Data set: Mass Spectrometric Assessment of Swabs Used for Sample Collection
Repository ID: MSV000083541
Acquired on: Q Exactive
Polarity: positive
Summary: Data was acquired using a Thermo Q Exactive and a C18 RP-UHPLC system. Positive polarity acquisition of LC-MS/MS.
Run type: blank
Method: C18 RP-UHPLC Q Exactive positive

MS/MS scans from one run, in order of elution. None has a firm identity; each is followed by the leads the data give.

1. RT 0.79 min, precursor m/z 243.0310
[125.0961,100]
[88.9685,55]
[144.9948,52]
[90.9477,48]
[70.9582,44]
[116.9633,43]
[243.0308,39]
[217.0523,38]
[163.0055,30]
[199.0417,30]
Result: Likely iron adduct ion: FeC9H15O4+. Estimated probability 0.90.

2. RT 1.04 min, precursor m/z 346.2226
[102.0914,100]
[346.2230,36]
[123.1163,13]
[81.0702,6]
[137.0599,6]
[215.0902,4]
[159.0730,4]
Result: Best ion formula, uncertain: C17H32NO6+. Estimated probability 0.66.
Peak formulas, by exact mass: 346.2230: precursor; 137.0599: C8H9O2+; 123.1163: C9H15+; 102.0914: C5H12NO+; 81.0702: C6H9+

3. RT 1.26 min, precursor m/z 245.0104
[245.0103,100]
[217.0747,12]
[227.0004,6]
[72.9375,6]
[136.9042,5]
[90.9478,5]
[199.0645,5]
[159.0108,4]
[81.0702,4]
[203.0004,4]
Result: Losses from the precursor: H2O to 227.0004, C2H2O to 203.0004, C3H2O3 to 159.0108.

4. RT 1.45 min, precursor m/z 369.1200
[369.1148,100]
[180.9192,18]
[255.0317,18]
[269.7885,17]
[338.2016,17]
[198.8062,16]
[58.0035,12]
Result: Best ion formula, uncertain: C16H19ClN6NaO+.

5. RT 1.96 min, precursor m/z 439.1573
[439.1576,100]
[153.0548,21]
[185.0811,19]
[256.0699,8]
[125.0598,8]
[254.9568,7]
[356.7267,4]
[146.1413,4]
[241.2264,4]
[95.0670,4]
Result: Low-mass fragments fit 153.0548 C8H9O3+, 125.0598 C7H9O2+.

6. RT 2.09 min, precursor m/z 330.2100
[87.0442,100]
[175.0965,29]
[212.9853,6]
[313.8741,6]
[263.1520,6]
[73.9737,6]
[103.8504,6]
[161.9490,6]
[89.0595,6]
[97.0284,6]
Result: Low-mass fragments fit 89.0595 C4H9O2+, 87.0442 C4H7O2+. Candidate ion formulas, none certain: C17H32NO3S+, score 0.12.

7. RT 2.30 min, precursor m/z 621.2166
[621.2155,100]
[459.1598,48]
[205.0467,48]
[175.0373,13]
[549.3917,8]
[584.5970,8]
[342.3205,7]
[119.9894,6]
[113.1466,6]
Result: Candidate ion formulas, none certain: C34H39O7P2+, score 0.38.

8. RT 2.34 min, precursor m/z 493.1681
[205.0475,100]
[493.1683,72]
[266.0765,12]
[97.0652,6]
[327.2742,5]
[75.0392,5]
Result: Best ion formula, uncertain: C22H30NaO11+. Estimated probability 0.52.
Peak formulas, by exact mass: 493.1683: precursor; 266.0765: C11H15NaO6+•; 205.0475: C9H10NaO4+; 97.0652: C6H9O+

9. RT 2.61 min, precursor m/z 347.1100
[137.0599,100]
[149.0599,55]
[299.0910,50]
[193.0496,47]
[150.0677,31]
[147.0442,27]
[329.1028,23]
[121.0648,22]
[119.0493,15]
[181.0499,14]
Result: The ion is C18H19O7+. Estimated probability 1.00.
Peak formulas, by exact mass: 329.1028: C18H17O6+ loss of H2O; 299.0910: C17H15O5+ loss of CH4O2; 193.0496: C10H9O4+; 181.0499: C9H9O4+; 150.0677: C9H10O2+•; 149.0599: C9H9O2+; 147.0442: C9H7O2+; 137.0599: C8H9O2+; 121.0648: C8H9O+; 119.0493: C8H7O+
Possible structures (probability): guaiacylglycerol-beta-vanillic acid ether, COc1cc(C(O)C(CO)Oc2ccc(C(=O)O)cc2OC)ccc1O as [M+H-H2O]+, p=27%; COc1cc(C2Oc3cc(C=O)cc(OC)c3OC2CO)ccc1O as [M+H]+, p=5%; COc1cc(C2Oc3c(OC)cc(C(=O)O)cc3C2CO)ccc1O as [M+H]+, p=5%; not listed, p=63%

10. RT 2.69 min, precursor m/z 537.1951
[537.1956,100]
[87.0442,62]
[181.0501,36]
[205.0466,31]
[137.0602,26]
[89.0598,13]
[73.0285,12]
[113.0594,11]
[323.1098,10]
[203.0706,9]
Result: Low-mass fragments fit 89.0598 C4H9O2+, 87.0442 C4H7O2+, 73.0285 C3H5O2+. Often a marker: 89.0598 (polyethylene glycol unit); isomers are possible. Candidate ion formulas, none certain: C24H34NaO12+, score 0.25.

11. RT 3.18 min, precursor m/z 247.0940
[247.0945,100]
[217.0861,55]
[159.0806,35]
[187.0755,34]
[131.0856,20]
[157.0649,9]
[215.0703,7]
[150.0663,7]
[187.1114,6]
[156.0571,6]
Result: Low-mass fragments fit 131.0856 C10H11+.

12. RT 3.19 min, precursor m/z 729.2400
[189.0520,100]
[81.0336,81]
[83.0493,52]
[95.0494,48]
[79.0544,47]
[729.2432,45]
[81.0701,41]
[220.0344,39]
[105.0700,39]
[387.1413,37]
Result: Low-mass fragments fit 105.0700 C8H9+, 95.0494 C6H7O+, 83.0493 C5H7O+, 81.0701 C6H9+, 81.0336 C5H5O+, 79.0544 C6H7+.

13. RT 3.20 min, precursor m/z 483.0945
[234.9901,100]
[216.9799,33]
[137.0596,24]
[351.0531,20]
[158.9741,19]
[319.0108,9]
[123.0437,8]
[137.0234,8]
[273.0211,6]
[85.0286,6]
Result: Losses from the precursor: C5H8O4 to 351.0531. Low-mass fragments fit 85.0286 C4H5O2+.

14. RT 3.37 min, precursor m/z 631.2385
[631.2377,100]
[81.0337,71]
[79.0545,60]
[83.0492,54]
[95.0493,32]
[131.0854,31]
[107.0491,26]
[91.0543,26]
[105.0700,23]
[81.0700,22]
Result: Candidate ion formulas, none certain: C32H39O13+, score 0.71. The first would be C32H38O13 as [M+H]+. Under C32H39O13+: assigned ions: 131.0854 C10H11+, 107.0491 C7H7O+, 105.0700 C8H9+, 95.0493 C6H7O+, 91.0543 C7H7+, 83.0492 C5H7O+, 81.0700 C6H9+, 81.0337 C5H5O+, 79.0545 C6H7+.

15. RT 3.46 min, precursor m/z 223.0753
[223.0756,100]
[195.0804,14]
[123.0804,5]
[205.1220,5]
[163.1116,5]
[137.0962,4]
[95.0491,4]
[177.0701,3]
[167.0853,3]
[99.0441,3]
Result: Likely formula C15H10O2 ([M+H]+, ion C15H11O2+).

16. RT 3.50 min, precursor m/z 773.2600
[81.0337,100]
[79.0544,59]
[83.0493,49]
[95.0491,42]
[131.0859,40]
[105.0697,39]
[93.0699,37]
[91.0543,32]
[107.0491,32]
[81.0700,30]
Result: Low-mass fragments fit 131.0859 C10H11+, 105.0697 C8H9+, 93.0699 C7H9+, 91.0543 C7H7+, 83.0493 C5H7O+, 81.0700 C6H9+, 81.0337 C5H5O+, 79.0544 C6H7+. Often a marker: 91.0543 (benzyl or tropylium); isomers are possible.

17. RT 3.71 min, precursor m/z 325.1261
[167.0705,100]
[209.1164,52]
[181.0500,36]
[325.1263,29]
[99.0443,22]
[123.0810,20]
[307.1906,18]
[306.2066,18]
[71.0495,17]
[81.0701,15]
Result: Best ion formula, uncertain: C16H21O7+. Estimated probability 0.77.
Peak formulas, by exact mass: 325.1263: precursor; 209.1164: C12H17O3+; 181.0500: C9H9O4+; 167.0705: C9H11O3+; 123.0810: C8H11O+; 99.0443: C5H7O2+; 81.0701: C6H9+; 71.0495: C4H7O+

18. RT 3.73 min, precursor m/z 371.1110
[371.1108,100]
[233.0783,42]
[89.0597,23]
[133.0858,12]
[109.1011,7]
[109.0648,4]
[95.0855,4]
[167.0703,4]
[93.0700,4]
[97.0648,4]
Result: Low-mass fragments fit 109.1011 C8H13+, 97.0648 C6H9O+, 95.0855 C7H11+, 93.0700 C7H9+, 89.0597 C4H9O2+. Often a marker: 89.0597 (polyethylene glycol unit); isomers are possible. Candidate ion formulas, none certain: C13H24O10P+, score 0.50.

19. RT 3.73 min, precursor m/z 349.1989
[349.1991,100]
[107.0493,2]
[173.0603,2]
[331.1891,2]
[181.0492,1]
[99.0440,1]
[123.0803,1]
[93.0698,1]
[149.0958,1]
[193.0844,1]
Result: Best ion formula, uncertain: C20H29O5+. This spectrum alone may not be enough to confirm it. Estimated probability 0.78.
Peak formulas, by exact mass: 349.1991: precursor; 331.1891: C20H27O4+ loss of H2O; 181.0492: C9H9O4+; 173.0603: C11H9O2+; 149.0958: C10H13O+; 123.0803: C8H11O+; 107.0493: C7H7O+; 99.0440: C5H7O2+; 93.0698: C7H9+

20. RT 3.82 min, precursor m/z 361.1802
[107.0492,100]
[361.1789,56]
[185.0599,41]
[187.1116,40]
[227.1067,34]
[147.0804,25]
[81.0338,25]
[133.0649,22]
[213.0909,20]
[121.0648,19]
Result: Candidate ion formulas, none certain: C24H25O3+, score 0.86. Under C24H25O3+: fragment formulas: 227.1067 C15H15O2+, 213.0909 C14H13O2+, 187.1116 C13H15O+, 185.0599 C12H9O2+, 147.0804 C10H11O+, 133.0649 C9H9O+, 121.0648 C8H9O+, 107.0492 C7H7O+, 81.0338 C5H5O+.

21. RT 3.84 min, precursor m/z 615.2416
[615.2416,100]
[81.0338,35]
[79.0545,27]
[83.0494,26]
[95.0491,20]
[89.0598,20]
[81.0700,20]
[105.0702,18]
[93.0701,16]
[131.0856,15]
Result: Candidate ion formulas, none certain: C32H39O12+, score 0.62. The first would be C32H38O12 as [M+H]+. Under C32H39O12+: assigned ions: 131.0856 C10H11+, 105.0702 C8H9+, 95.0491 C6H7O+, 93.0701 C7H9+, 89.0598 C4H9O2+, 83.0494 C5H7O+, 81.0700 C6H9+, 81.0338 C5H5O+, 79.0545 C6H7+.

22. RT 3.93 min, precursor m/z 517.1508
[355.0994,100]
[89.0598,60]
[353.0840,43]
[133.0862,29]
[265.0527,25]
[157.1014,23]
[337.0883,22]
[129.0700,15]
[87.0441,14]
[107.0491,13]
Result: Losses from the precursor: C6H10O5 to 355.0994, C6H12O6 to 337.0883. Low-mass fragments fit 157.1014 C12H13+, 133.0862 C6H13O3+, 129.0700 C10H9+, 89.0598 C4H9O2+, 87.0441 C4H7O2+. Often a marker: 133.0862 (polyethylene glycol unit), 89.0598 (polyethylene glycol unit); isomers are possible.

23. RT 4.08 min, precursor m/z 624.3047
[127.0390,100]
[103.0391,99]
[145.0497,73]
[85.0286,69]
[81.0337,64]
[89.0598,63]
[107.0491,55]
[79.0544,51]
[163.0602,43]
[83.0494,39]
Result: Low-mass fragments fit 103.0391 C4H7O3+, 89.0598 C4H9O2+, 85.0286 C4H5O2+, 83.0494 C5H7O+, 81.0337 C5H5O+, 79.0544 C6H7+. Often a marker: 89.0598 (polyethylene glycol unit); isomers are possible.

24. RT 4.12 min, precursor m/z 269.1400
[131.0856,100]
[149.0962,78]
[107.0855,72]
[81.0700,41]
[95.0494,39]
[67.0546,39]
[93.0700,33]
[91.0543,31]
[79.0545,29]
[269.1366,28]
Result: Likely formula C14H20O5 ([M+H]+, ion C14H21O5+). Estimated probability 0.84.
Peak formulas, by exact mass: 269.1366: precursor; 149.0962: C10H13O+; 131.0856: C10H11+; 107.0855: C8H11+; 95.0494: C6H7O+; 93.0700: C7H9+; 91.0543: C7H7+; 81.0700: C6H9+; 79.0545: C6H7+; 67.0546: C5H7+

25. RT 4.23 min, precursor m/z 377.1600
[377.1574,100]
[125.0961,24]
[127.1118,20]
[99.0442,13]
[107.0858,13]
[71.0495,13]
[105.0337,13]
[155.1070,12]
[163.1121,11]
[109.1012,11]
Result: Candidate ion formulas, none certain: C20H25O7+, score 0.64. Under C20H25O7+: fragments: 163.1121 C11H15O+, 155.1070 C9H15O2+, 127.1118 C8H15O+, 125.0961 C8H13O+, 109.1012 C8H13+, 107.0858 C8H11+, 105.0337 C7H5O+, 99.0442 C5H7O2+, 71.0495 C4H7O+.

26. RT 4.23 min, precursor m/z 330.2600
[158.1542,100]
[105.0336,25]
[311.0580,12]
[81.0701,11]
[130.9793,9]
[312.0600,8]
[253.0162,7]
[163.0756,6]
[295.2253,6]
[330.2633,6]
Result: Low-mass fragments fit 81.0701 C6H9+.

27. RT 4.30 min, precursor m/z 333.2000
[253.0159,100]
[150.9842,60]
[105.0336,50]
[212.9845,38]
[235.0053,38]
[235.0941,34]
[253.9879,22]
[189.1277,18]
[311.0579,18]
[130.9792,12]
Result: Unknown.

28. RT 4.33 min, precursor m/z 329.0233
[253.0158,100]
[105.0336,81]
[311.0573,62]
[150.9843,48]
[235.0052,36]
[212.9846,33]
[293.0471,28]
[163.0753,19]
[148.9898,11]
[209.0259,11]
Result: Losses from the precursor: HCl to 293.0471.

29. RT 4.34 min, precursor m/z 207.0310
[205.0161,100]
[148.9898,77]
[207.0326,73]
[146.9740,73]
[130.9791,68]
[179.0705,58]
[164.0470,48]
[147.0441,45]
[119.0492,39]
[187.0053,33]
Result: Likely iron adduct ion: FeC6H15O4+. Estimated probability 0.92.

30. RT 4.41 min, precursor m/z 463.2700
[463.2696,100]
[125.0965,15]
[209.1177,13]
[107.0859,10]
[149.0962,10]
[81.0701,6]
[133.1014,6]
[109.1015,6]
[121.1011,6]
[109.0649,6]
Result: Candidate ion formulas, none certain: C26H39O7+, score 0.51. The first would be C26H38O7 as [M+H]+. Under C26H39O7+: main product ions: 209.1177 C12H17O3+, 149.0962 C10H13O+, 133.1014 C10H13+, 125.0965 C8H13O+, 121.1011 C9H13+, 109.1015 C8H13+, 109.0649 C7H9O+, 107.0859 C8H11+, 81.0701 C6H9+.

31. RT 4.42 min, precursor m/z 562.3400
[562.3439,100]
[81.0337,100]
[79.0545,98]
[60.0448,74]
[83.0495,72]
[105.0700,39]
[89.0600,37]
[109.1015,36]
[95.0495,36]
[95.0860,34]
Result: Candidate ion formulas, none certain: C28H52NO8S+, score 0.76. Under C28H52NO8S+: main product ions: 109.1015 C8H13+, 105.0700 C8H9+, 95.0860 C7H11+, 95.0495 C6H7O+, 83.0495 C5H7O+, 81.0337 C5H5O+, 79.0545 C6H7+, 60.0448 C2H6NO+.

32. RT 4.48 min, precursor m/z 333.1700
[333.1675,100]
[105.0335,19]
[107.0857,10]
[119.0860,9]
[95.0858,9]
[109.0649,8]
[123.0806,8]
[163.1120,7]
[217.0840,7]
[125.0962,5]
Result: Low-mass fragments fit 163.1120 C11H15O+, 125.0962 C8H13O+, 123.0806 C8H11O+, 119.0860 C9H11+, 109.0649 C7H9O+, 107.0857 C8H11+, 95.0858 C7H11+. Candidate ion formulas, none certain: C19H25O5+, score 0.50.

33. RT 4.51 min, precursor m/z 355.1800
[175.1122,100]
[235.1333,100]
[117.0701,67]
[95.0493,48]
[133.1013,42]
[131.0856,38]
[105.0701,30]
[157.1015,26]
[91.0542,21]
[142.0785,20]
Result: Low-mass fragments fit 157.1015 C12H13+, 133.1013 C10H13+, 131.0856 C10H11+, 117.0701 C9H9+, 105.0701 C8H9+, 95.0493 C6H7O+, 91.0542 C7H7+. Often a marker: 91.0542 (benzyl or tropylium); isomers are possible. Candidate ion formulas, none certain: C16H27N4O3S+, score 0.11.

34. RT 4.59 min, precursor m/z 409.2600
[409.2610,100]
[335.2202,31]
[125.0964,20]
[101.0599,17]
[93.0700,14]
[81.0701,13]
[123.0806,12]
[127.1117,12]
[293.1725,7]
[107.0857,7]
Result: Candidate ion formulas, none certain: C23H37O6+, score 0.60. Under C23H37O6+: fragment formulas: 335.2202 C20H31O4+, 127.1117 C8H15O+, 125.0964 C8H13O+, 123.0806 C8H11O+, 107.0857 C8H11+, 101.0599 C5H9O2+, 93.0700 C7H9+, 81.0701 C6H9+. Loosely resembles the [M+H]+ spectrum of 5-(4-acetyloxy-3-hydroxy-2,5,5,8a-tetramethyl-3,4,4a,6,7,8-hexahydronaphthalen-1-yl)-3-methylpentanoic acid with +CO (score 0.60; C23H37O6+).
